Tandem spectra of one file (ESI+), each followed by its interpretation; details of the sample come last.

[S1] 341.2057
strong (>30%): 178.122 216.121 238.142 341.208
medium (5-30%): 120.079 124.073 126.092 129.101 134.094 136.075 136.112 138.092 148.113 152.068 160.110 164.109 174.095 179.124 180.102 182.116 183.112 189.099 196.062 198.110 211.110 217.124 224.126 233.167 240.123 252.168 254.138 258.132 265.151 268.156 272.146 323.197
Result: Best ion formula, uncertain: C17H29N2O5+. (p = 0.57). Elutes at 0.9 min.
Peak assignments: m/z 341.208 C17H29N2O5+ (precursor) | m/z 323.197 C17H27N2O4+ | m/z 258.132 C12H20NO5+ | m/z 254.138 C13H20NO4+ | m/z 240.123 C12H18NO4+ | m/z 238.142 C13H20NO3+ | m/z 216.121 C10H18NO4+ | m/z 211.110 C15H15O+ | m/z 196.062 C9H10NO4+ | m/z 183.112 C9H15N2O2+ | m/z 182.116 C10H16NO2+ | m/z 180.102 C10H14NO2+ | m/z 178.122 C11H16NO+ | m/z 148.113 C10H14N+ | m/z 138.092 C8H12NO+ | m/z 136.112 C9H14N+ | m/z 136.075 C8H10NO+ | m/z 129.101 C6H13N2O+

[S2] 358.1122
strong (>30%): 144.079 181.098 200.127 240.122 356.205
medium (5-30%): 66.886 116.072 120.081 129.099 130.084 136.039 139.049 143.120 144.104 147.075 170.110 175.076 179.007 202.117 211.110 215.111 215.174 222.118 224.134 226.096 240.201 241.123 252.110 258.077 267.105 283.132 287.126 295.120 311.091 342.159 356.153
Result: Small ions: 147.075 C5H11N2O3+, 120.081 C8H10N+. Often a marker: 120.081 (phenylalanine immonium); isomers are possible. Elutes at 1.4 min.

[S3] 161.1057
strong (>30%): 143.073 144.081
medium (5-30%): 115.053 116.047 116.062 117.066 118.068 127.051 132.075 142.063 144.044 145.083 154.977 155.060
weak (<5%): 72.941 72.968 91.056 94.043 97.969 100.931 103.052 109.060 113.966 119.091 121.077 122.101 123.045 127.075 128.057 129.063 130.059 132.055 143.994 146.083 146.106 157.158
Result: [M+H]+ of C10H12N2, probably Tryptamine, NCCc1c[nH]c2ccccc12. (p = 0.80). Elutes at 1.6 min.
Chance of each structure for C10H12N2 [M+H]+: Tryptamine, NCCc1c[nH]c2ccccc12: 0.80 | other: 0.20
Peak assignments: m/z 144.081 C10H10N+ | m/z 115.053 C9H7+

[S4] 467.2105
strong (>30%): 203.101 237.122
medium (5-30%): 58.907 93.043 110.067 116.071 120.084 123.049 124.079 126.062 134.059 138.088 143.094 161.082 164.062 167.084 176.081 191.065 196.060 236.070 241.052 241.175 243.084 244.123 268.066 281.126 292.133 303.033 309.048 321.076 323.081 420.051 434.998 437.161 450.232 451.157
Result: Small ions: 116.071 C5H10NO2+. Elutes at 1.9 min.

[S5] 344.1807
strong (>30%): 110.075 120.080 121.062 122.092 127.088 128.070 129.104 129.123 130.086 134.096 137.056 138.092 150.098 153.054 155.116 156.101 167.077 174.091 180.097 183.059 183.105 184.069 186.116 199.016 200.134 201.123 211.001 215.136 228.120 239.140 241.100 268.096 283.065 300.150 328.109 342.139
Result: Best ion formula, uncertain: C15H26N3O6+. The call may need more than this one scan. Elutes at 2.3 min.

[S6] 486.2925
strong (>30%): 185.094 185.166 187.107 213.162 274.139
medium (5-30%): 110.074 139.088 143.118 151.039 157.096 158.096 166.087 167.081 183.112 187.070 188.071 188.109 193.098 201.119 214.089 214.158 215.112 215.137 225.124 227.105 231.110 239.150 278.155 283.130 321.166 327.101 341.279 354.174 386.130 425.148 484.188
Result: Likely formula C22H39N5O7 ([M+H]+, ion C22H40N5O7+). This scan alone may not settle the call. (p = 0.87). Elutes at 2.4 min.
Chance of each structure for C22H39N5O7 [M+H]+: CC(C)CC(NC(=O)C(N)C(C)C)C(=O)NC(CO)C(=O)N1CCCC1C(=O)NC(C)C(=O)O: 0.28 | CCC(C)C(NC(=O)C(N)C(C)C)C(=O)NC(CO)C(=O)N1CCCC1C(=O)NC(C)C(=O)O (in silico): 0.04 | other: 0.68
Peak assignments: m/z 354.174 C15H24N5O5+ | m/z 341.279 C19H37N2O3+ | m/z 321.166 C13H25N2O7+ | m/z 283.130 C13H19N2O5+ | m/z 278.155 C19H20NO+ | m/z 274.139 C11H20N3O5+ | m/z 225.124 C11H17N2O3+ | m/z 215.137 C10H19N2O3+ | m/z 215.112 C8H15N4O3+ | m/z 214.158 C15H20N+ | m/z 213.162 C16H21+ | m/z 193.098 C10H13N2O2+ | m/z 188.071 C11H10NO2+ | m/z 187.107 C8H15N2O3+ | m/z 187.070 C7H11N2O4+ | m/z 185.166 C10H21N2O+ | m/z 183.112 C9H15N2O2+ | m/z 167.081 C8H11N2O2+ | m/z 166.087 C9H12NO2+ | m/z 158.096 C11H12N+ | m/z 157.096 C7H13N2O2+ | m/z 151.039 C8H7O3+ | m/z 143.118 C7H15N2O+

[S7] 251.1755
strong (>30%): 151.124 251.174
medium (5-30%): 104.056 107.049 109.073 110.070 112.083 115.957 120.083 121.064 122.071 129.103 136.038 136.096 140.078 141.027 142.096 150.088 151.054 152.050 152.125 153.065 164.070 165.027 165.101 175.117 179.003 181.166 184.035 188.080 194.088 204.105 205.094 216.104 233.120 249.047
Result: Small ions: 151.124 C9H15N2+. Tentative formulas, best first: C14H23N2O2+ 0.29. Elutes at 2.5 min.

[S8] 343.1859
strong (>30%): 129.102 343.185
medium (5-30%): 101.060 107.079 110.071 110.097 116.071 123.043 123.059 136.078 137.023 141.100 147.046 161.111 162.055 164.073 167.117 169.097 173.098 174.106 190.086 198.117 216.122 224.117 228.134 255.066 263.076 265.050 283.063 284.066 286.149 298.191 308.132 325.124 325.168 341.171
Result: Best ion formula, uncertain: C16H27N2O6+. Another ion of the same compound would help confirm this. Elutes at 2.6 min.

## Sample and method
Organisms in the study include: Homo sapiens, Rattus norvegicus
Mass spectrometer: maXis
Preparation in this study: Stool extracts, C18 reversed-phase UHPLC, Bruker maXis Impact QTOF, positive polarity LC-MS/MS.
Run details: material: stool; method: C18 RP-UHPLC, positive mode, Bruker maXis Impact
Data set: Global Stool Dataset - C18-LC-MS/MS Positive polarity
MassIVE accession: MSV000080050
